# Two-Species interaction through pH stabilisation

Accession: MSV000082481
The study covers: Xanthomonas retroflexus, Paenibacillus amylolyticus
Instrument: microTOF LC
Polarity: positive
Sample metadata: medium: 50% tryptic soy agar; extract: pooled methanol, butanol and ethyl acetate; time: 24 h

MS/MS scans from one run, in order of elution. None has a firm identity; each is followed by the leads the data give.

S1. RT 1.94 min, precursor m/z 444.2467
strong (>30%): 244.134 [C15H18NO2+]
medium (5-30%): 130.059 147.086 173.135 [C13H17+] 227.109 [C15H15O2+] 245.138
Annotation: C19H34N5O7+; most likely C19H33N5O7 as [M+H]+. No structure assigned. This scan alone may not settle the call. (p = 0.88).
Chance of each structure for C19H33N5O7 [M+H]+: CCC(C)C(NC(=O)C(N)CO)C(=O)N1CCCC1C(=O)NC(CCC(N)=O)C(=O)O (in silico) 10% | CC(C)CC(NC(=O)C(N)CO)C(=O)N1CCCC1C(=O)NC(CCC(N)=O)C(=O)O (in silico) 5% | something else 85%

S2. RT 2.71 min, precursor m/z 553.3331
strong (>30%): 244.136 [C15H18NO2+]
medium (5-30%): 147.084 183.156 211.151 245.138
weak (<5%): 227.109
Annotation: Ion formula probably C26H45N6O7+. (p = 0.54).
Chance of each structure for C26H44N6O7 [M+H]+: CC(C)CC(N)C(=O)N1CCCC1C(=O)NC(C(=O)N1CCCC1C(=O)NC(CCC(N)=O)C(=O)O)C(C)C 22% | something else 78%

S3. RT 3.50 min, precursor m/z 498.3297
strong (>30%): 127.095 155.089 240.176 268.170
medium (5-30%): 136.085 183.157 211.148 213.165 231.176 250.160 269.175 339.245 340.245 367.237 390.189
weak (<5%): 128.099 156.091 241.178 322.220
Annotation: Composition C24H44N5O6+; not identified further. This scan alone may not settle the call.
